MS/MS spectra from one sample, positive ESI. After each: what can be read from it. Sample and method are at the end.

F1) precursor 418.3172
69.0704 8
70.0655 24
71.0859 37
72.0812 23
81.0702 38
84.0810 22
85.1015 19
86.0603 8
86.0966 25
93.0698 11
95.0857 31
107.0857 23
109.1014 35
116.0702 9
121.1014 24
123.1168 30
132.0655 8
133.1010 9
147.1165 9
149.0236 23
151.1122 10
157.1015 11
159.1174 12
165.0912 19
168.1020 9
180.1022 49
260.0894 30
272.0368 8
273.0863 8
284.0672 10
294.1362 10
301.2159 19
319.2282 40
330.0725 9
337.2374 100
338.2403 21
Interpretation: By mass alone: 123.1168 C9H15+, 121.1014 C9H13+, 109.1014 C8H13+, 95.0857 C7H11+, 86.0966 C5H12N+, 81.0702 C6H9+, 71.0859 C5H11+, 70.0655 C4H8N+. Candidate ion formulas, none certain: C22H44NO6+ (score 0.41, explains 91%). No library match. Elutes at 3.3 min.

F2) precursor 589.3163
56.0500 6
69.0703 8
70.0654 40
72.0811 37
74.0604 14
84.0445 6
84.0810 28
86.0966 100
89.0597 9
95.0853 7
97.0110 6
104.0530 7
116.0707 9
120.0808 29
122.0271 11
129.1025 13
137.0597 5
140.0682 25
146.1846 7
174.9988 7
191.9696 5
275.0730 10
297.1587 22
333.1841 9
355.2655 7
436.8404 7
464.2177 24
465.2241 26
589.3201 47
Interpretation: By mass alone: 116.0707 C5H10NO2+, 89.0597 C4H9O2+, 86.0966 C5H12N+, 84.0810 C5H10N+, 74.0604 C3H8NO+, 72.0811 C4H10N+, 70.0654 C4H8N+, 69.0703 C5H9+. No confident formula. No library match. Elutes at 3.4 min.

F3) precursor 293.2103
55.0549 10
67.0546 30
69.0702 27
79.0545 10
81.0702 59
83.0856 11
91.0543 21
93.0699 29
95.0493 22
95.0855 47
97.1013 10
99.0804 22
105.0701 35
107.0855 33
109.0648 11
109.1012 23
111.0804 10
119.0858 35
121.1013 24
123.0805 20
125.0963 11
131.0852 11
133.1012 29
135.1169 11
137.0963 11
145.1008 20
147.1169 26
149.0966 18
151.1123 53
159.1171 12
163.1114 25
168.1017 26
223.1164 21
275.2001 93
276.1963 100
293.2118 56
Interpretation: Precursor loses H2O to 275.2001. The ion is C18H29O3+. (p = 0.99). Elutes at 3.3 min.

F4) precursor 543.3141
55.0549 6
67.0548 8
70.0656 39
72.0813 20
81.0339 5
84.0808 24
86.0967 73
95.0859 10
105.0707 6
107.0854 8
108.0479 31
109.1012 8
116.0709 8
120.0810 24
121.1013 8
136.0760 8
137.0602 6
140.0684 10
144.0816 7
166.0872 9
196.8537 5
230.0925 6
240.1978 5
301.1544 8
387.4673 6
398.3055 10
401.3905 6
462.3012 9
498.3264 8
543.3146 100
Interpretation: Best ion formula, uncertain: C29H43N4O6+. This ion alone may not settle the call. (p = 0.53). Elutes at 3.3 min.

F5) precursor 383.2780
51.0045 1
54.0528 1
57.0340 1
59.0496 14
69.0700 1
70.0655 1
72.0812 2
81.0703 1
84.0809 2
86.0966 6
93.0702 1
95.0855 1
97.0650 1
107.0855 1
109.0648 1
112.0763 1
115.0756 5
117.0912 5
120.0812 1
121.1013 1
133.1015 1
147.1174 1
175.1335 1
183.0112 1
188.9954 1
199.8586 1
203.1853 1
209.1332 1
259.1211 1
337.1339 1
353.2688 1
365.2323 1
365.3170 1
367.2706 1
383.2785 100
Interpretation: By mass alone: 147.1174 C11H15+, 133.1015 C10H13+, 95.0855 C7H11+, 86.0966 C5H12N+, 84.0809 C5H10N+, 72.0812 C4H10N+, 59.0496 C3H7O+, 57.0340 C3H5O+. No confident formula. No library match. Elutes at 3.4 min.

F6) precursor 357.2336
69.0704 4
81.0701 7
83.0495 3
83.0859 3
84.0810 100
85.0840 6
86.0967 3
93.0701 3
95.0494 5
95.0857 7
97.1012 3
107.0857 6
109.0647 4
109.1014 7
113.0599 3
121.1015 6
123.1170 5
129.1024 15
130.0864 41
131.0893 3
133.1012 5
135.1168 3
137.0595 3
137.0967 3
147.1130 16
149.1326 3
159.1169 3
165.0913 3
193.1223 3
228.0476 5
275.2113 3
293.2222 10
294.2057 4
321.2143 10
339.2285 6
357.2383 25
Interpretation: By mass alone: 133.1012 C10H13+, 121.1015 C9H13+, 109.1014 C8H13+, 107.0857 C8H11+, 95.0857 C7H11+, 84.0810 C5H10N+, 81.0701 C6H9+. No confident formula. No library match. Elutes at 3.3 min.

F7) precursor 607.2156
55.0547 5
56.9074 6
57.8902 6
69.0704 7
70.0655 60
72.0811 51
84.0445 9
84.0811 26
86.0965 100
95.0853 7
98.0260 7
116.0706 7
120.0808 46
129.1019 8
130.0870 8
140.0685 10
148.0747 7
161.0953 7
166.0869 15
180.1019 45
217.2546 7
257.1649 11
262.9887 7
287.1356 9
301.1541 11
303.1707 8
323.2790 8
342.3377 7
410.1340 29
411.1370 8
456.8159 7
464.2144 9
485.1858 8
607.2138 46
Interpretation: By mass alone: 116.0706 C5H10NO2+, 95.0853 C7H11+, 86.0965 C5H12N+, 84.0811 C5H10N+, 84.0445 C4H6NO+, 72.0811 C4H10N+, 70.0655 C4H8N+, 69.0704 C5H9+. No confident formula. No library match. Elutes at 3.3 min.

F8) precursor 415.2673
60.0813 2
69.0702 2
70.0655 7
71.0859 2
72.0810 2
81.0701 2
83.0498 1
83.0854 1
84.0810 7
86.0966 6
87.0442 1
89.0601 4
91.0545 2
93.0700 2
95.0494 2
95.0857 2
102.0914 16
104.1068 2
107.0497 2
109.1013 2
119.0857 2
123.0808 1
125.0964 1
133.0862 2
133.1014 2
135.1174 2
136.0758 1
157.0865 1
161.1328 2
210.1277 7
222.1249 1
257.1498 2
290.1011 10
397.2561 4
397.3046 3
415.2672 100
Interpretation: Precursor loses H2O to 397.2561. By mass alone: 119.0857 C9H11+, 89.0601 C4H9O2+, 86.0966 C5H12N+, 84.0810 C5H10N+, 81.0701 C6H9+, 72.0810 C4H10N+, 71.0859 C5H11+, 70.0655 C4H8N+. No confident formula. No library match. Elutes at 3.4 min.

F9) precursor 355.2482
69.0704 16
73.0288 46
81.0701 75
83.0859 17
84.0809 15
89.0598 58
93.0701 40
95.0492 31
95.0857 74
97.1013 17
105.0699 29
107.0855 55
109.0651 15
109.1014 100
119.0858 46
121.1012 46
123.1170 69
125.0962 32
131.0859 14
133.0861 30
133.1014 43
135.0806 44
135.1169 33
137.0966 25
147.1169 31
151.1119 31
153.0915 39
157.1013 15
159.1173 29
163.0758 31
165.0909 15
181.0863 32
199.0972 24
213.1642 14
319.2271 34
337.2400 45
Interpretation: Precursor loses H2O to 337.2400, 2 H2O to 319.2271. By mass alone: 123.1170 C9H15+, 121.1012 C9H13+, 109.1014 C8H13+, 107.0855 C8H11+, 95.0857 C7H11+, 89.0598 C4H9O2+, 81.0701 C6H9+, 73.0288 C3H5O2+. No confident formula. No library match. Elutes at 3.3 min.

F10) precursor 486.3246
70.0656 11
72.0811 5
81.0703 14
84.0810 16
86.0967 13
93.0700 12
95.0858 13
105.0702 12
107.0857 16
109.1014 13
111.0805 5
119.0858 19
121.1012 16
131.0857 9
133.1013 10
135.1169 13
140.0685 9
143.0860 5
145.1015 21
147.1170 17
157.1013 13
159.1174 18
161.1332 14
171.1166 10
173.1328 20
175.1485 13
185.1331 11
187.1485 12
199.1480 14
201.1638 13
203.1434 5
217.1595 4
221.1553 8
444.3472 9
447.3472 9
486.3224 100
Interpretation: Candidate ion formulas, none certain: C26H48NO5S+ (score 0.60, explains 100%); C29H44NO5+ (score 0.08, explains 100%). If C26H48NO5S+: main product ions: 173.1328 C13H17+, 145.1015 C11H13+, 119.0858 C9H11+. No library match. Elutes at 3.4 min.

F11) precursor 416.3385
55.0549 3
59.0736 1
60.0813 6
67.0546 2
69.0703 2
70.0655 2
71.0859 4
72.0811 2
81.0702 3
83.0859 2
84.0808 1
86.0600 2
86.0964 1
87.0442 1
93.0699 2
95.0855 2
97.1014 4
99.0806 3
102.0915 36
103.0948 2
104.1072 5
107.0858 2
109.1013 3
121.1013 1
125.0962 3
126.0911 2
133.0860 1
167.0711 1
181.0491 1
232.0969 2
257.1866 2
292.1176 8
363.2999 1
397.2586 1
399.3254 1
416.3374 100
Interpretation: Best ion formula, uncertain: C23H46NO5+. This scan alone may not settle the call. (p = 0.76). Elutes at 3.4 min.

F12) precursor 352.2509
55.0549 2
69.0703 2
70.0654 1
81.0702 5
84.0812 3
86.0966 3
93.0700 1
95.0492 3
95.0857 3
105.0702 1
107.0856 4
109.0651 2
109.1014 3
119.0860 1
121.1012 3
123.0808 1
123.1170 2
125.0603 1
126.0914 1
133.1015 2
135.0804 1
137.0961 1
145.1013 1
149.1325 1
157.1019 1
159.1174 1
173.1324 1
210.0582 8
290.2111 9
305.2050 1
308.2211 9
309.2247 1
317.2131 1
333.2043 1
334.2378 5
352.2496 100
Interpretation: Precursor loses H2O + NH3 to 317.2131. Fragment formulas: 334.2378 C20H32NO3+, 308.2211 C18H30NO3+, 290.2111 C18H28NO2+. Best ion formula, uncertain: C20H34NO4+. (p = 0.80). Elutes at 3.3 min.

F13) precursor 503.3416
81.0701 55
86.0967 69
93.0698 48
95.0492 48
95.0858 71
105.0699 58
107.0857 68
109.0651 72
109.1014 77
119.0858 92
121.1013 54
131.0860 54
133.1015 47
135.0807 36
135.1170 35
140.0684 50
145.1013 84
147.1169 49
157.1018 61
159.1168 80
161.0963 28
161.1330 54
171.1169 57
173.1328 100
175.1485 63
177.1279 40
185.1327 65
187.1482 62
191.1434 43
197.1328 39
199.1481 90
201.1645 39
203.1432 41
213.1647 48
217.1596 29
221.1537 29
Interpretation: By mass alone: 173.1328 C13H17+, 159.1168 C12H15+, 145.1013 C11H13+, 119.0858 C9H11+, 109.1014 C8H13+, 107.0857 C8H11+, 95.0858 C7H11+, 86.0967 C5H12N+. No confident formula. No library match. Elutes at 3.3 min.

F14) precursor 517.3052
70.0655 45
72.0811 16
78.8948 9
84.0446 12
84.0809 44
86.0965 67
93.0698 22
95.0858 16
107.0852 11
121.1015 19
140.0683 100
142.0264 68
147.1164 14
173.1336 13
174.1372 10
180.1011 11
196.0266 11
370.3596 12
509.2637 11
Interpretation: By mass alone: 173.1336 C13H17+, 121.1015 C9H13+, 95.0858 C7H11+, 93.0698 C7H9+, 86.0965 C5H12N+, 84.0809 C5H10N+, 72.0811 C4H10N+, 70.0655 C4H8N+. No confident formula. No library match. Elutes at 3.4 min.

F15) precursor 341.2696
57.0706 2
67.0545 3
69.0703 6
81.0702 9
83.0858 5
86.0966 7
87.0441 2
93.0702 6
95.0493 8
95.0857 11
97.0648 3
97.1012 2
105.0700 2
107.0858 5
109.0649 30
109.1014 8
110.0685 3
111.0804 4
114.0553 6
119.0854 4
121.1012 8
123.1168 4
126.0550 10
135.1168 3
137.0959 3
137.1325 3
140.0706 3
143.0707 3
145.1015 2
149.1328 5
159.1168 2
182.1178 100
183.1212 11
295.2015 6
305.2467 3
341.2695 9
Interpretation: Peaks explained: 109.0649 C7H9O+, 95.0857 C7H11+, 95.0493 C6H7O+, 81.0702 C6H9+. Best ion formula, uncertain: C20H37O4+. Much of the strong signal is not assigned to this ion. Elutes at 3.4 min.

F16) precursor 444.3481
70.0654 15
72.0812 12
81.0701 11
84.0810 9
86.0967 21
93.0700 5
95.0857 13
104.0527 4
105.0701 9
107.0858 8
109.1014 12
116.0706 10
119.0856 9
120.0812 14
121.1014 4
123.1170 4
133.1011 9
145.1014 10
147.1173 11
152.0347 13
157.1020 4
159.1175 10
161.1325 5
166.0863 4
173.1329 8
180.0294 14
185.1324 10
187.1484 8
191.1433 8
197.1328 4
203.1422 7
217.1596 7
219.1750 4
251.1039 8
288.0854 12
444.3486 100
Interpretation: Fragment formulas: 86.0967 C5H12N+, 70.0654 C4H8N+. Best ion formula, uncertain: C28H46NO3+. (p = 0.72). Elutes at 3.3 min.

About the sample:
Organism: Mus musculus
MS platform: QExactive
Time: 1 week
Strain: DBA/2J
Material: feces
Dataset: Mouse Paroxetine administration
Accession: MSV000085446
